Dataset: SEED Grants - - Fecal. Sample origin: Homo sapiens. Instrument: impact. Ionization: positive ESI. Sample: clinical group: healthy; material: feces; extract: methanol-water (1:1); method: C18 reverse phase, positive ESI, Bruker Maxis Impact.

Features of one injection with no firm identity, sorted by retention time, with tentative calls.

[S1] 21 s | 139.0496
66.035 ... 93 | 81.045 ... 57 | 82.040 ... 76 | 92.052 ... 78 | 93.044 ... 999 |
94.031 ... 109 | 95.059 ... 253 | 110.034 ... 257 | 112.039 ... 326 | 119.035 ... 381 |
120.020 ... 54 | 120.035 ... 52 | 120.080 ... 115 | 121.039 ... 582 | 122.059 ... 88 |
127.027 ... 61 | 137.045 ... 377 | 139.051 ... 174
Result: [M+H]+ of C6H6N2O2, probably Urocanic acid, O=C(O)C=Cc1cnc[nH]1. Likely class: Azoles.
Chance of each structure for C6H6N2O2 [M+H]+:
Urocanic acid, O=C(O)C=Cc1cnc[nH]1 81%
2-(1H-pyrimidin-6-ylidene)acetic acid, O=C(O)C=C1C=CN=CN1 6%
not listed 13%
Fragment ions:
139.051 precursor
121.039 C6H5N2O+ (H2O lost)
112.039 C5H6NO2+ (HCN lost)
94.031 C5H4NO+ (CH3NO lost)
93.044 C5H5N2+ (CH2O2 lost)
81.045 C4H5N2+ (C2H2O2 lost)
66.035 C4H4N+ (C2H3NO2 lost)

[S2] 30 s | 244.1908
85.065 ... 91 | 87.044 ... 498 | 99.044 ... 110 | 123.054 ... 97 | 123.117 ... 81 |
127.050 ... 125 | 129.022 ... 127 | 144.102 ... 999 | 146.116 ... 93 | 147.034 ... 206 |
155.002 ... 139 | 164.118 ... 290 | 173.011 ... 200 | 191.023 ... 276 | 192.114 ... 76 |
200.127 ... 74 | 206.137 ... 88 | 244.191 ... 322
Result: Ion formula probably C13H26NO3+.
Fragment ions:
244.191 precursor
200.127 C10H18NO3+ (C3H8 lost)
146.116 C7H16NO2+ (C6H10O lost)
144.102 C7H14NO2+
123.117 C9H15+
99.044 C5H7O2+
87.044 C4H7O2+
85.065 C5H9O+

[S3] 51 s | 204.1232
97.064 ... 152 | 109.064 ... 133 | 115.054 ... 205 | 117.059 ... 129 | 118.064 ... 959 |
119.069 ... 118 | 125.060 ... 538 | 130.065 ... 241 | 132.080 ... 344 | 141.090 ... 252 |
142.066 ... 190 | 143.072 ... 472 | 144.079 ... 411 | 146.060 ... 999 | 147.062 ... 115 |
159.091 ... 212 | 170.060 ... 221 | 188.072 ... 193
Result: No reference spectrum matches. No confident formula.

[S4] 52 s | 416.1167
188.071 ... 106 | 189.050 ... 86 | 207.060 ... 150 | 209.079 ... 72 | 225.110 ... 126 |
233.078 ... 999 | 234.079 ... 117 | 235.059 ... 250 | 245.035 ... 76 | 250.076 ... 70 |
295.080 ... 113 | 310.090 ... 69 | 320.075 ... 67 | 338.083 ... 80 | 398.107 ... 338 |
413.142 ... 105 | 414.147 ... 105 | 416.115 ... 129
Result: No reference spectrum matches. No confident formula. Losses from the precursor: H2O to 398.107.

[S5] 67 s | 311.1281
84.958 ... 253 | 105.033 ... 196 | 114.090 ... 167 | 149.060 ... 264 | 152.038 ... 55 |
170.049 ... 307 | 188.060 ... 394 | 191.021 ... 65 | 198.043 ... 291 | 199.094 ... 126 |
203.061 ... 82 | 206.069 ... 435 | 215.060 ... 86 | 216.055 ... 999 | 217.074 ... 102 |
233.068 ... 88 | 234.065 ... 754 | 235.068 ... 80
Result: Ion formula probably C19H19O4+. The call may need more than this one scan. Some main peaks are unassigned, so the spectrum may be mixed.

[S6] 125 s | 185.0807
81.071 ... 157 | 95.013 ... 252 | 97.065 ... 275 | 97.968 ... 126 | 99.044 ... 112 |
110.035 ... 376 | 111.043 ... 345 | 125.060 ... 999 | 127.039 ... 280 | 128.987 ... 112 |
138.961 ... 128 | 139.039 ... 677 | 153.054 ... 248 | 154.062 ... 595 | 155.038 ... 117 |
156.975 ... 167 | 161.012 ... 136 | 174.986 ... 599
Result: Tentatively 3,4,5-Trimethoxyphenol, COc1cc(O)cc(OC)c1OC (C9H12O4, [M+H]+). Likely class: Phenols.
Chance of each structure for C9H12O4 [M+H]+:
3,4,5-Trimethoxyphenol, COc1cc(O)cc(OC)c1OC 56%
2,3,5-trimethoxyphenol, COc1cc(O)c(OC)c(OC)c1 5%
2,4,5-trimethoxyphenol, COc1cc(OC)c(OC)cc1O 4%
not listed 35%
Fragment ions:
153.054 C8H9O3+ (CH4O lost)
139.039 C7H7O3+ (C2H6O lost)
127.039 C6H7O3+ (C3H6O lost)
125.060 C7H9O2+ (C2H4O2 lost)
111.043 C6H7O2+ (C3H6O2 lost)
99.044 C5H7O2+ (C4H6O2 lost)
97.065 C6H9O+ (C3H4O3 lost)
95.013 C5H3O2+ (C4H10O2 lost)
81.071 C6H9+

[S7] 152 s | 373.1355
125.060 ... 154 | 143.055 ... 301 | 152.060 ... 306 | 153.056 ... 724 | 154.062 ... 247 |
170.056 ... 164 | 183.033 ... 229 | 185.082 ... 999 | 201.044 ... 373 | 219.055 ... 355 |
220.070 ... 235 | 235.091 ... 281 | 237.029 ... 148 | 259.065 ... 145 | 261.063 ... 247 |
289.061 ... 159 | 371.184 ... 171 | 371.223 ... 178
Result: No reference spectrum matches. Ranked ion formulas (unconfirmed): C14H21N4O8+, score 0.10. Losses from the precursor: C8H13NO5 to 170.056.

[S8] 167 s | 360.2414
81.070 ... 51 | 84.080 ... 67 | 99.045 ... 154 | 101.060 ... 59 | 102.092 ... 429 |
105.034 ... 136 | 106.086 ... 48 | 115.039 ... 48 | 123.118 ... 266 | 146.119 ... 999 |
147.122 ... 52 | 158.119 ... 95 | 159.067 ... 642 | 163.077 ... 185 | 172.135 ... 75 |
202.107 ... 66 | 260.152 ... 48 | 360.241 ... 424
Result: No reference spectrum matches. Ranked ion formulas (unconfirmed): C18H34NO6+, score 0.33. Low-mass fragments fit 123.118 C9H15+, 84.080 C5H10N+.
